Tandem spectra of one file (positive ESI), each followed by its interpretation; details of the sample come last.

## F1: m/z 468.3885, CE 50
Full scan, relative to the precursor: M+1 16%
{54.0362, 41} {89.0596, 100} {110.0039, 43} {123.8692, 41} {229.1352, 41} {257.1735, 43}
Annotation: Best ion formula, uncertain: C24H54NO7+. A better scan would help confirm this. Some main peaks are unassigned, so the spectrum may be mixed. Observed at 193 s.

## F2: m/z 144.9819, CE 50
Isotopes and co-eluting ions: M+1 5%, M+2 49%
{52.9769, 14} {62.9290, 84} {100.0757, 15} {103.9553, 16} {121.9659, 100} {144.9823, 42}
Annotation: Likely inorganic or metal-containing ion. Observed at 196 s.

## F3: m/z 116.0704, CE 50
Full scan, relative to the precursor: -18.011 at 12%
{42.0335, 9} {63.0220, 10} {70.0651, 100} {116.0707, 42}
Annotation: Ion C5H10NO2+, likely [M+H]+ of C5H9NO2; structure open. Likely class: Carboxylic acids and derivatives. Observed at 195 s.
Candidates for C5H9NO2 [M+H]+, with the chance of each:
- 0.34 Proline, O=C(O)C1CCCN1
- 0.66 other
Annotated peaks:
- 42.0335 C2H4N+ (C3H6O2 lost)
- 63.0220 C5H3+ (2 H2O + NH3 lost)
- 70.0651 C4H8N+ (CH2O2 lost)
- 116.0707 C5H10NO2+ (precursor)

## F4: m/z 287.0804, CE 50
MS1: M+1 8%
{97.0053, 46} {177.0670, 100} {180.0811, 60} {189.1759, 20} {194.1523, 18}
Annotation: Best ion formula, uncertain: C9H21O6P2+. Observed at 195 s.
Candidates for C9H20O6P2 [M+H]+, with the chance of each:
- 0.47 CCC1(COP(C)(=O)OC)COP(C)(=O)OC1
- 0.53 other
Annotated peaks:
- 97.0053 CH6O3P+
- 177.0670 C7H14O3P+

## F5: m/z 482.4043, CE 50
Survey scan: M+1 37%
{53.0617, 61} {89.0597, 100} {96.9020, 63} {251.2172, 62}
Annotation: Composition C25H56NO7+; not identified further. A better scan would help confirm this. Some main peaks are unassigned, so the spectrum may be mixed. Observed at 195 s.

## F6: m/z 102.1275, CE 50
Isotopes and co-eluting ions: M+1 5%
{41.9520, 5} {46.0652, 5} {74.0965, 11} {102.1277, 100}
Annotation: Ion C6H16N+, likely [M+H]+ of C6H15N; structure open. Likely class: Organonitrogen compounds. Observed at 193 s.
Candidates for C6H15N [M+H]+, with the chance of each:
- 0.48 Triethylamine, CCN(CC)CC
- 0.06 hexylamine, CCCCCCN
- 0.46 other
Annotated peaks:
- 46.0652 C2H8N+ (C4H8 lost)
- 74.0965 C4H12N+ (C2H4 lost)
- 102.1277 C6H16N+ (precursor)

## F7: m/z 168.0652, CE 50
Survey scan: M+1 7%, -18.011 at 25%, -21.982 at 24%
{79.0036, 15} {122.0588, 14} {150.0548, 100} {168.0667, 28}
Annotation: Ion C8H10NO3+, likely [M+H]+ of C8H9NO3; structure open. Observed at 195 s.
Candidates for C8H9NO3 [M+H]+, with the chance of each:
- 0.37 Pyridoxal, Cc1ncc(CO)c(C=O)c1O
- 0.04 4-Methyl-3-hydroxyanthranilic acid, Cc1ccc(C(=O)O)c(N)c1O
- 0.03 4-methyl-5-(2-oxoethyl)-1H-pyrrole-2-carboxylic acid, Cc1cc(C(=O)O)[nH]c1CC=O
- 0.56 other
Annotated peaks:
- 150.0548 C8H8NO2+ (H2O lost)
- 168.0667 C8H10NO3+ (precursor)

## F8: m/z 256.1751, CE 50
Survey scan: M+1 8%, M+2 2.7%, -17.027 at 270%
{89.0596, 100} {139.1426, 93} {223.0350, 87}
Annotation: Composition C10H26NO6+; not identified further. This ion alone may not settle the call. Observed at 195 s.

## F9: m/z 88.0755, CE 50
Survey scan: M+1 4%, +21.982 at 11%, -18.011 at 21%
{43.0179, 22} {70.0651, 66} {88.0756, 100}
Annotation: Ion C4H10NO+, likely [M+H]+ of C4H9NO; structure open. Observed at 197 s.
Candidates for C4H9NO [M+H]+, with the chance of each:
- 0.24 Dimethylacetamide, CC(=O)N(C)C
- 0.07 3-aminobutan-2-one, CC(=O)C(C)N
- 0.04 pyrrolidin-3-ol, OC1CCNC1
- 0.03 2-(1-Aziridinyl)ethanol, OCCN1CC1
- 0.62 other
Annotated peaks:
- 43.0179 C2H3O+ (C2H7N lost)
- 70.0651 C4H8N+ (H2O lost)
- 88.0756 C4H10NO+ (precursor)

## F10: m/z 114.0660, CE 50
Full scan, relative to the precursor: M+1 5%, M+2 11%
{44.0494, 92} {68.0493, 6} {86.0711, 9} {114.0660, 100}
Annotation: [M+H]+ of C4H7N3O, probably Creatinine, CN1CC(=O)NC1=N. Observed at 194 s.
Candidates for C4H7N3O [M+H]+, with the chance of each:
- 0.85 Creatinine, CN1CC(=O)NC1=N
- 0.15 other
Annotated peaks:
- 44.0494 C2H6N+ (C2H2N2O lost)
- 86.0711 C3H8N3+ (CO lost)
- 114.0660 C4H8N3O+ (precursor)

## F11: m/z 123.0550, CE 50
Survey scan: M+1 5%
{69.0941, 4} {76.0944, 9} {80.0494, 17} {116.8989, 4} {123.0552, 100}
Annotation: Ion C6H7N2O+, likely [M+H]+ of C6H6N2O; structure open. Observed at 195 s.

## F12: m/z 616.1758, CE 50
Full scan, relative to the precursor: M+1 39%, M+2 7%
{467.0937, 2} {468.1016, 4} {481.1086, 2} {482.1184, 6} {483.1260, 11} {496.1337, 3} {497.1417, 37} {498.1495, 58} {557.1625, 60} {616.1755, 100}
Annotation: Candidate ion formulas, none certain: C28H30N3O13+ 0.37. Observed at 193 s.

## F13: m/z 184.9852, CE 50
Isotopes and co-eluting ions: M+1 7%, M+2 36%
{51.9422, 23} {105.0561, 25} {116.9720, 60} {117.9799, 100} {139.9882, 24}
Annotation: Likely inorganic or metal-containing ion. Observed at 196 s.

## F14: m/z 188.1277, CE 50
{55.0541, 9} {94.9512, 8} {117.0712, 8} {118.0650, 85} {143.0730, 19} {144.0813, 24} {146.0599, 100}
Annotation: Best ion formula, uncertain: C9H18NO3+. A better scan would help confirm this. Some main peaks are unassigned, so the spectrum may be mixed. The spectrum may be mixed. Observed at 196 s.

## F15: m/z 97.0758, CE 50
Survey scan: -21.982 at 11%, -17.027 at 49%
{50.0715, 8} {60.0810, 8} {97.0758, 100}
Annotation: Composition C5H9N2+; not identified further. A better scan would help confirm this. Observed at 193 s.

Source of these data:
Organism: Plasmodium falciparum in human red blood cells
Mass spectrometer: Thermo Orbitrap Exploris 240
Health: infected
Dose: 41 µM
Time: 12 h
Strain: PfD7-GFP
Material: red blood cells
Sample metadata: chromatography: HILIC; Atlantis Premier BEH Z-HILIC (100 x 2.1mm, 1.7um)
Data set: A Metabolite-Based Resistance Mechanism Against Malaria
